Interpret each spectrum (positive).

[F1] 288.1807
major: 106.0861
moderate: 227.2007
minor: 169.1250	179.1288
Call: Tentative composition C14H26NO5+. Elutes at 2.0 min.
Peak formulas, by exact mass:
m/z 106.0861 C4H12NO2+
m/z 179.1288 C8H19O4+

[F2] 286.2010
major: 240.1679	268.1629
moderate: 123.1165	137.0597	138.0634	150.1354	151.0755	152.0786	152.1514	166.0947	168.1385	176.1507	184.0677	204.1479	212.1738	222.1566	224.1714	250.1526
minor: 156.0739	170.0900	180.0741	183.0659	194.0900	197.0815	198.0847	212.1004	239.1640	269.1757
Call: Tentative composition C15H28NO4+. This scan alone may not settle the call. Much of the strong signal is not assigned to this ion. Elutes at 2.8 min.

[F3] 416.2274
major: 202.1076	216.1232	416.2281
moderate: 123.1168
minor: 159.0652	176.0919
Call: Tentative composition C20H34NO8+. Elutes at 2.8 min.
Peak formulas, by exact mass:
m/z 123.1168 C9H15+
m/z 159.0652 C7H11O4+
m/z 176.0919 C7H14NO4+
m/z 202.1076 C9H16NO4+
m/z 216.1232 C10H18NO4+
m/z 416.2281 C20H34NO8+ (precursor)

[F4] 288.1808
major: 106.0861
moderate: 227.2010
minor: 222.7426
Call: Tentative composition C14H26NO5+. Elutes at 1.0 min.
Peak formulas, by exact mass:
m/z 106.0861 C4H12NO2+

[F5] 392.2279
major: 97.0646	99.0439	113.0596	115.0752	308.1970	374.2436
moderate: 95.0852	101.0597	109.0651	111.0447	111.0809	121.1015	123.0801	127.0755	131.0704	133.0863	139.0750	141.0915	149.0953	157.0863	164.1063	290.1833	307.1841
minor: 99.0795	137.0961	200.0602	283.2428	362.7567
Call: Low-mass fragments fit 157.0863 C8H13O3+, 141.0915 C8H13O2+, 133.0863 C6H13O3+, 127.0755 C7H11O2+, 121.1015 C9H13+, 111.0809 C7H11O+, 111.0447 C6H7O2+, 109.0651 C7H9O+, 95.0852 C7H11+. Often a marker: 133.0863 (polyethylene glycol unit); isomers are possible. Elutes at 3.1 min.

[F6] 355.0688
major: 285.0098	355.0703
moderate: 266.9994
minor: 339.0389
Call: Reads as siloxane background ion. Elutes at 0.0 min.

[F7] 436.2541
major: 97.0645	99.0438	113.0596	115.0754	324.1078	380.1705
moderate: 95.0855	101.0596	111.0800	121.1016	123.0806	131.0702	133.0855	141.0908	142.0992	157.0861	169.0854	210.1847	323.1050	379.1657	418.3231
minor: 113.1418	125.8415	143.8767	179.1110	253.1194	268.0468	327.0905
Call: Tentative composition C20H38NO9+. Elutes at 3.0 min.
Peak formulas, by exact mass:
m/z 95.0855 C7H11+
m/z 97.0645 C6H9O+
m/z 99.0438 C5H7O2+
m/z 101.0596 C5H9O2+
m/z 111.0800 C7H11O+
m/z 113.0596 C6H9O2+
m/z 115.0754 C6H11O2+
m/z 121.1016 C9H13+
m/z 123.0806 C8H11O+
m/z 131.0702 C6H11O3+
m/z 133.0855 C6H13O3+
m/z 141.0908 C8H13O2+
m/z 157.0861 C8H13O3+
m/z 169.0854 C9H13O3+
m/z 210.1847 C13H24NO+

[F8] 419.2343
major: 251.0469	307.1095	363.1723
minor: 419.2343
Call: [M+H]+ of C24H35O4P; a weak lead is CC(C)(C)c1ccc(OP(=O)(O)Oc2ccccc2C(C)(C)C)c(C(C)(C)C)c1 or something close to it. Likely class: Organic phosphoric acids and derivatives. Elutes at 3.0 min.
Chance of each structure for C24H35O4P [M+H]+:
CC(C)(C)c1ccc(OP(=O)(O)Oc2ccccc2C(C)(C)C)c(C(C)(C)C)c1 (0.20)
CC(C)(C)c1ccc(OP(=O)(O)Oc2ccc(C(C)(C)C)cc2C(C)(C)C)cc1 (in silico) (0.05)
other (0.75)
Peak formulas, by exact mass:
m/z 251.0469 C12H12O4P+
m/z 307.1095 C16H20O4P+
m/z 363.1723 C20H28O4P+ (C4H8 lost)
m/z 419.2343 C24H36O4P+ (precursor)

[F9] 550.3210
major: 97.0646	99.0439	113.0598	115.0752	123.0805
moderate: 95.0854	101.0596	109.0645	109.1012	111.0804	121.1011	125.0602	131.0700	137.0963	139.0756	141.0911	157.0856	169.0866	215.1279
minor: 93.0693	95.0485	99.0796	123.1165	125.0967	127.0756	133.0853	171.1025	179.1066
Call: Candidate ion formulas, none certain: C26H48NO11+ 0.63. The first would be C26H44O11 as [M+NH4]+. If C26H48NO11+: fragment formulas: 215.1279 C11H19O4+, 179.1066 C11H15O2+, 171.1025 C9H15O3+, 169.0866 C9H13O3+, 157.0856 C8H13O3+, 141.0911 C8H13O2+, 139.0756 C8H11O2+, 137.0963 C9H13O+, 133.0853 C6H13O3+, 131.0700 C6H11O3+, 127.0756 C7H11O2+, 125.0967 C8H13O+, 125.0602 C7H9O2+, 123.1165 C9H15+, 123.0805 C8H11O+, 121.1011 C9H13+, 115.0752 C6H11O2+, 113.0598 C6H9O2+, 111.0804 C7H11O+, 109.1012 C8H13+, 109.0645 C7H9O+, 101.0596 C5H9O2+, 99.0796 C6H11O+, 99.0439 C5H7O2+, 97.0646 C6H9O+, 95.0854 C7H11+, 95.0485 C6H7O+, 93.0693 C7H9+. Elutes at 3.0 min.

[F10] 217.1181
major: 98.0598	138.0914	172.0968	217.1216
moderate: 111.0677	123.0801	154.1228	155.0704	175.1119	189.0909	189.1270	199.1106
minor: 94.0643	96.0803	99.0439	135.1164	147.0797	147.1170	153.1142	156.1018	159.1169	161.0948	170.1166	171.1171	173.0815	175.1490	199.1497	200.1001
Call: Candidate ion formulas, none certain: C9H17N2O4+ 0.83. The first would be C9H16N2O4 as [M+H]+. If C9H17N2O4+: fragment formulas: 173.0815 C8H13O4+, 172.0968 C8H14NO3+, 156.1018 C8H14NO2+, 155.0704 C8H11O3+, 138.0914 C8H12NO+, 123.0801 C8H11O+, 99.0439 C5H7O2+, 98.0598 C5H8NO+, 96.0803 C6H10N+, 94.0643 C6H8N+. Losses from the precursor: CH3NO to 172.0968. Elutes at 3.2 min.

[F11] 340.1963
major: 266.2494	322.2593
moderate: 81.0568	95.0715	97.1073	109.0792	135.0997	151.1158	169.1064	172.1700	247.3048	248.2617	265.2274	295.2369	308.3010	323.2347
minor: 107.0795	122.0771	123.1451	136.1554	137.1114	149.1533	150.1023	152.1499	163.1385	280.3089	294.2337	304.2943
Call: Low-mass fragments fit 172.1700 C10H22NO+, 150.1023 C8H12N3+. Elutes at 3.3 min.

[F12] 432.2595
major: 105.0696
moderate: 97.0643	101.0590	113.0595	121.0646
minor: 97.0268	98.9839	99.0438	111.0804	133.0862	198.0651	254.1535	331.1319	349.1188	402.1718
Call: Low-mass fragments fit 133.0862 C6H13O3+, 105.0696 C8H9+. Elutes at 0.6 min.

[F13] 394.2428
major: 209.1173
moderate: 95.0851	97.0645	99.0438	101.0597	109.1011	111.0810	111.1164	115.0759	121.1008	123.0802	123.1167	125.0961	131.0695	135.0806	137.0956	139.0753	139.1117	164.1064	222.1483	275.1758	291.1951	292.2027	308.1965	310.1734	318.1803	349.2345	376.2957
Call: Candidate ion formulas, none certain: C18H36NO8+ 0.33. Low-mass fragments fit 135.0806 C9H11O+, 123.1167 C9H15+, 121.1008 C9H13+, 115.0759 C6H11O2+, 111.1164 C8H15+, 111.0810 C7H11O+, 109.1011 C8H13+, 95.0851 C7H11+. Elutes at 3.3 min.

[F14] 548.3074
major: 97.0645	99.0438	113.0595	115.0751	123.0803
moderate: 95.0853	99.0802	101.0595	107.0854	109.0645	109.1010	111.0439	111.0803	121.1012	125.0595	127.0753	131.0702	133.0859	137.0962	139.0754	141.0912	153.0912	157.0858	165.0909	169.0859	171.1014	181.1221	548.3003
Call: Tentative composition C27H42N5O7+. The call may need more than this one scan. Elutes at 3.1 min.
Peak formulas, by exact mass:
m/z 95.0853 C7H11+
m/z 97.0645 C6H9O+
m/z 99.0438 C5H7O2+
m/z 99.0802 C6H11O+
m/z 101.0595 C5H9O2+
m/z 107.0854 C8H11+
m/z 109.0645 C7H9O+
m/z 109.1010 C8H13+
m/z 111.0439 C6H7O2+
m/z 111.0803 C7H11O+
m/z 113.0595 C6H9O2+
m/z 115.0751 C6H11O2+
m/z 121.1012 C9H13+
m/z 123.0803 C8H11O+
m/z 125.0595 C7H9O2+
m/z 127.0753 C7H11O2+
m/z 131.0702 C6H11O3+
m/z 137.0962 C9H13O+
m/z 139.0754 C8H11O2+
m/z 141.0912 C8H13O2+
m/z 153.0912 C9H13O2+
m/z 157.0858 C8H13O3+
m/z 165.0909 C10H13O2+
m/z 169.0859 C9H13O3+
m/z 171.1014 C9H15O3+
m/z 181.1221 C11H17O2+

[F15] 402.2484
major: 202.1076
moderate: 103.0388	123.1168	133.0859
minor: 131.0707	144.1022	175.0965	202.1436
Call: Tentative composition C20H36NO7+. Elutes at 2.7 min.
Peak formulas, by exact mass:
m/z 103.0388 C4H7O3+
m/z 123.1168 C9H15+
m/z 131.0707 C6H11O3+
m/z 133.0859 C6H13O3+
m/z 144.1022 C7H14NO2+
m/z 175.0965 C8H15O4+
m/z 202.1076 C9H16NO4+
m/z 202.1436 C10H20NO3+

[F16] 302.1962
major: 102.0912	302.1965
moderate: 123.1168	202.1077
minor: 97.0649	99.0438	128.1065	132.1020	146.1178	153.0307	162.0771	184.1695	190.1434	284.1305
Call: Likely formula C15H27NO5 ([M+H]+, ion C15H28NO5+). This scan alone may not settle the call. Elutes at 2.7 min.
Chance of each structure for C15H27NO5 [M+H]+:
CC1(C)CC(O)CC(C)(C)N1CCOC(=O)CCC(=O)O (0.30)
CC1(C)CC(OC(=O)CCC(=O)O)CC(C)(C)N1CCO (0.24)
other (0.46)
Peak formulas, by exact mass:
m/z 97.0649 C6H9O+
m/z 99.0438 C5H7O2+
m/z 102.0912 C5H12NO+
m/z 123.1168 C9H15+
m/z 128.1065 C7H14NO+
m/z 132.1020 C6H14NO2+
m/z 146.1178 C7H16NO2+
m/z 184.1695 C11H22NO+
m/z 190.1434 C9H20NO3+
m/z 202.1077 C9H16NO4+
m/z 302.1965 C15H28NO5+ (precursor)

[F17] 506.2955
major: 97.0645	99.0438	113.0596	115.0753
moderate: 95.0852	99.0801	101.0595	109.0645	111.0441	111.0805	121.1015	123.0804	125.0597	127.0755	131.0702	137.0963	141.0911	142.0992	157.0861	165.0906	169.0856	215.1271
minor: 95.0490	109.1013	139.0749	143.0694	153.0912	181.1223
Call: Candidate ion formulas, none certain: C24H44NO10+ 0.63; C28H44NO5S+ 0.09. The first would be C24H40O10 as [M+NH4]+. If C24H44NO10+: assigned ions: 215.1271 C11H19O4+, 181.1223 C11H17O2+, 169.0856 C9H13O3+, 165.0906 C10H13O2+, 157.0861 C8H13O3+, 153.0912 C9H13O2+, 143.0694 C7H11O3+, 141.0911 C8H13O2+, 139.0749 C8H11O2+, 137.0963 C9H13O+, 131.0702 C6H11O3+, 127.0755 C7H11O2+, 125.0597 C7H9O2+, 123.0804 C8H11O+, 121.1015 C9H13+, 115.0753 C6H11O2+, 113.0596 C6H9O2+, 111.0805 C7H11O+, 111.0441 C6H7O2+, 109.1013 C8H13+, 109.0645 C7H9O+, 101.0595 C5H9O2+, 99.0801 C6H11O+, 99.0438 C5H7O2+, 97.0645 C6H9O+, 95.0852 C7H11+, 95.0490 C6H7O+. Elutes at 3.1 min.

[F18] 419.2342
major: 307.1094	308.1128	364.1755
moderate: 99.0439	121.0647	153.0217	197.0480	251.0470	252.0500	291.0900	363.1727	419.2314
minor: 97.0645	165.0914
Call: Tentative composition C24H36O4P+. Much of the strong signal is not assigned to this ion. Elutes at 2.9 min.

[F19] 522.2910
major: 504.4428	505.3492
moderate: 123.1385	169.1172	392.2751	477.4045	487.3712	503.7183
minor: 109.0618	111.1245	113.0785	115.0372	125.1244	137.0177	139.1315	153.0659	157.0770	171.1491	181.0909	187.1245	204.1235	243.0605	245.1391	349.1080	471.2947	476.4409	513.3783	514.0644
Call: Tentative composition C24H44NO11+. This scan alone may not settle the call. Much of the strong signal is not assigned to this ion. Elutes at 3.2 min.

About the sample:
Organism: Homo sapiens
Instrument: LTQ Orbitrap Velos
Extract: MPLEx chloroform phase (lipids)
Method: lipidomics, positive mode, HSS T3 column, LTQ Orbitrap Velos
Time: 48 h
Treatment: mock infection
Material: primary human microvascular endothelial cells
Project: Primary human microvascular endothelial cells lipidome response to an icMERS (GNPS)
